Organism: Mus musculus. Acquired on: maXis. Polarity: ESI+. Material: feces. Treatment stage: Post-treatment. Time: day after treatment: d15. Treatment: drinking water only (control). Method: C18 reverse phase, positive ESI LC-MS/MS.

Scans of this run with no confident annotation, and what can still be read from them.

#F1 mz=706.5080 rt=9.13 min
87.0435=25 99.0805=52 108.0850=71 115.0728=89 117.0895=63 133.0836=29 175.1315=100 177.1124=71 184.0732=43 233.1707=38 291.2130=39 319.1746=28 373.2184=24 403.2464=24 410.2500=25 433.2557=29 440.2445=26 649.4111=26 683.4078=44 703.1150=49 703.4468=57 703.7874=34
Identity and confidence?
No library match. Formula: undetermined. Small ions: 87.0435 C4H7O2+.

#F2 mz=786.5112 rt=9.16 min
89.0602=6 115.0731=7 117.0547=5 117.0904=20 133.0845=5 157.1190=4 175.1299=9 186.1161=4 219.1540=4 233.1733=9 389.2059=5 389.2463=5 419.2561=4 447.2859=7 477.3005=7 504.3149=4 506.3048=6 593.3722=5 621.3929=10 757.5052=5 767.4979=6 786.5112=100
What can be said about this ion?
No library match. Formula: undetermined. Small ions: 117.0547 C5H9O3+, 89.0602 C4H9O2+. Often a marker: 89.0602 (polyethylene glycol unit); isomers are possible.

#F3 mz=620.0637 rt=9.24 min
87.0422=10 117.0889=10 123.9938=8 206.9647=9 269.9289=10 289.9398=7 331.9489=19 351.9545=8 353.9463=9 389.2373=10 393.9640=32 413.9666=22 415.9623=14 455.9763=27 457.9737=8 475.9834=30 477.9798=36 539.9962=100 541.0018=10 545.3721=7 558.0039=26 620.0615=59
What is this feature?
Likely inorganic or metal-containing ion.

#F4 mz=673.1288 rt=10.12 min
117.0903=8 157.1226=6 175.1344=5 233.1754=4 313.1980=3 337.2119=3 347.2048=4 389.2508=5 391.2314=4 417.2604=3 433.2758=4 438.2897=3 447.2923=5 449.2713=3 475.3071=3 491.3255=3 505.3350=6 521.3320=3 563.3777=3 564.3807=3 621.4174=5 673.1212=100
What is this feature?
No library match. Formula: undetermined. Small ions: 157.1226 C9H17O2+.

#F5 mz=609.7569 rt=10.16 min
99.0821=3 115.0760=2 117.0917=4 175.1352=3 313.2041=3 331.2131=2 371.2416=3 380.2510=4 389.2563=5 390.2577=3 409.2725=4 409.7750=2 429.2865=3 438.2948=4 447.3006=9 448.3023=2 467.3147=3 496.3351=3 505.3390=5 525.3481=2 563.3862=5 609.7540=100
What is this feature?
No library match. Formula: undetermined. Small ions: 117.0917 C6H13O2+, 115.0760 C6H11O2+.

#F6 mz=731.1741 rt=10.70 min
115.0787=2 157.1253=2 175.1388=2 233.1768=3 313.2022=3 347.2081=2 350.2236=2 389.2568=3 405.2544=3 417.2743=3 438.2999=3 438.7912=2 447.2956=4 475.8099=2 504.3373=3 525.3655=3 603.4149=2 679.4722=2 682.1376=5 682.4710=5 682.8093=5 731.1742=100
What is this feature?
Best ion formula, uncertain: C32H36NaO18+. A better scan would help confirm this.

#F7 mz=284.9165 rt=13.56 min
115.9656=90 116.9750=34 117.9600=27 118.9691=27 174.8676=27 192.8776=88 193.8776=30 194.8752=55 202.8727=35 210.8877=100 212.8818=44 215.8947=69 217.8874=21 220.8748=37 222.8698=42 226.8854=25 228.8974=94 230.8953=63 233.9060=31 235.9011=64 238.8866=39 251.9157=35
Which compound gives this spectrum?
Likely inorganic or metal-containing ion. A better scan would help confirm this.

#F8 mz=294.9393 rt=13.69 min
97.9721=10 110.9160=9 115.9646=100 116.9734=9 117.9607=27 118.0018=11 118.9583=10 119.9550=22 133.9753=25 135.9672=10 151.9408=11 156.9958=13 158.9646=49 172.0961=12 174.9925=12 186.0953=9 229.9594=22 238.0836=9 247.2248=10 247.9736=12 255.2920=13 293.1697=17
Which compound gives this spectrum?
Likely inorganic or metal-containing ion.

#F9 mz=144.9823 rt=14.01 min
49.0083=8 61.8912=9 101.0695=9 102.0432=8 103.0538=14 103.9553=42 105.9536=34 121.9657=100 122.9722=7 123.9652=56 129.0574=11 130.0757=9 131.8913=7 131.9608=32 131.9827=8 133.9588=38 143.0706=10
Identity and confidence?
Likely inorganic or metal-containing ion.

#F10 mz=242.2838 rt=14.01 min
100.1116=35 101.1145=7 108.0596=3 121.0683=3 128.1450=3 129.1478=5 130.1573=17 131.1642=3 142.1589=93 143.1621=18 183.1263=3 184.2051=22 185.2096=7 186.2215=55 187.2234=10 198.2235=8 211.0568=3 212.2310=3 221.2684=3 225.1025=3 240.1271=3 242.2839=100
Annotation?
Ion formula C16H36N+; adduct and structure open. A better scan would help confirm this.
Peak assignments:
- 242.2839 precursor
- 186.2215 C12H28N+ (loss of C4H8)
- 184.2051 C12H26N+ (loss of C4H10)
- 142.1589 C9H20N+ (loss of C7H16)
- 100.1116 C6H14N+ (loss of C10H22)
